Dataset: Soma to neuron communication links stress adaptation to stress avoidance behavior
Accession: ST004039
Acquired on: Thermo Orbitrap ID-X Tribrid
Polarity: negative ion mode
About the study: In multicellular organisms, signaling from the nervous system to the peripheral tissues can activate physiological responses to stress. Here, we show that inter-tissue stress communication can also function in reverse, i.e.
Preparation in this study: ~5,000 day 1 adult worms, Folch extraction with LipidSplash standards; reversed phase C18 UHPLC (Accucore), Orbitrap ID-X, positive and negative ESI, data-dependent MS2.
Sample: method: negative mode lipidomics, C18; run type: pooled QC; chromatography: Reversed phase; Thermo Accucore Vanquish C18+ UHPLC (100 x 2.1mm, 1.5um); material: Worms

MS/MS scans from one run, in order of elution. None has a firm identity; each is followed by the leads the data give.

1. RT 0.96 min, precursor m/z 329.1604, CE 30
329.1624 49 precursor
87.0084 25 C3H3O3-
59.0138 100 C2H3O2-
57.4040 15
51.7142 15
Call: Tentative composition C16H25O7-. (p = 0.68) The spectrum may be mixed.

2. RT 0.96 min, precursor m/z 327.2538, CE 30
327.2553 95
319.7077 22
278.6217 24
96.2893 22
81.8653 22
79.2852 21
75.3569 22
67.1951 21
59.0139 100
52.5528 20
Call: Tentative composition C19H35O4-. This scan alone may not settle the call. The spectrum may be mixed.

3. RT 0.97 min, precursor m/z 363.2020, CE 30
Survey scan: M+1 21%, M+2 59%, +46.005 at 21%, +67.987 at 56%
113.0607 31 C6H9O2-
96.1201 32
66.9263 26
59.0139 100 C2H3O2-
Call: Tentative composition C17H31O8-. (p = 0.89)

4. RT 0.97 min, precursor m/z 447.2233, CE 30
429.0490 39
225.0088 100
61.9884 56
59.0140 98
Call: Tentative composition C21H35O10-. This scan alone may not settle the call. Much of the strong signal is not assigned to this ion. The spectrum may be mixed.

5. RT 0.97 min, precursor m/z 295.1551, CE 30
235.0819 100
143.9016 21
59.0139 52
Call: Ion formula C16H23O5-; adduct and structure open. This scan alone may not settle the call. The spectrum may be mixed.

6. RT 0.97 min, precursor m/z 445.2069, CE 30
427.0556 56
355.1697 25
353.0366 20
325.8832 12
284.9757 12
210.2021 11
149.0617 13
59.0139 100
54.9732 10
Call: Tentative composition C21H33O10-. Another ion of the same compound would help confirm this. Much of the strong signal is not assigned to this ion. The spectrum may be mixed.

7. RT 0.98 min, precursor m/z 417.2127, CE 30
141.4527 14
88.7722 14
87.0085 24 C3H3O3-
68.1854 15
62.0530 15
59.0138 100 C2H3O2-
Call: Ion formula C20H33O9-; adduct and structure open. This scan alone may not settle the call. (p = 0.95) The spectrum may be mixed.

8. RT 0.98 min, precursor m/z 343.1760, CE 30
87.5054 19
74.4800 18
61.4211 17
59.0138 100 C2H3O2-
57.3169 19
Call: Ion formula C17H27O7-; adduct and structure open. This scan alone may not settle the call. (p = 0.96) The spectrum may be mixed.

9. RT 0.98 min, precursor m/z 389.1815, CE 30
59.0139 100 C2H3O2-
55.2790 20
Call: Ion formula C18H29O9-; adduct and structure open. This scan alone may not settle the call. (p = 0.96) The spectrum may be mixed.

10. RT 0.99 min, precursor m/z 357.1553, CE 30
293.0701 50
115.8443 34
87.0088 44 C3H3O3-
59.0139 100 C2H3O2-
Call: Tentative composition C17H25O8-. (p = 0.81) The spectrum may be mixed.

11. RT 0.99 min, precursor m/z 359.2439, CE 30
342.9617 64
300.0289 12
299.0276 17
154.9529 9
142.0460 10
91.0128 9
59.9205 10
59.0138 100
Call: Tentative composition C19H35O6-. Another ion of the same compound would help confirm this. The spectrum may be mixed.

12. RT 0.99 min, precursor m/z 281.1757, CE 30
237.1853 100 C15H25O2- (CO2 lost)
76.8842 88
Call: Tentative composition C16H25O4-. May be an in-source fragment. (p = 0.67) The spectrum may be mixed.

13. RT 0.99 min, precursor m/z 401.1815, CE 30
330.4514 20
120.5212 20
87.0092 25 C3H3O3-
81.9134 21
80.8149 17
66.6708 18
59.0138 100 C2H3O2-
53.5816 18
Call: Ion formula C19H29O9-; adduct and structure open. This scan alone may not settle the call. (p = 0.95) The spectrum may be mixed.

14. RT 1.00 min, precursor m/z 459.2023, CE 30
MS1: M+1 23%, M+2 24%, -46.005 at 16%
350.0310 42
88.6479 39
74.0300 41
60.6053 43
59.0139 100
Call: Ion formula C25H31O8-; adduct and structure open. This scan alone may not settle the call. Much of the strong signal is not assigned to this ion.

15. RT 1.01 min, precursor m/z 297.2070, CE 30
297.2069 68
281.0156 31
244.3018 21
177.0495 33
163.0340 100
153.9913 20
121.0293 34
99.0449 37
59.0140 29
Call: No formula scored well. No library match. The spectrum may be mixed.

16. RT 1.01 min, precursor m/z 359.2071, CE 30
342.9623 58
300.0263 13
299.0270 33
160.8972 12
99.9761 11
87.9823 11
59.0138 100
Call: Tentative composition C18H31O7-. This scan alone may not settle the call. The spectrum may be mixed.
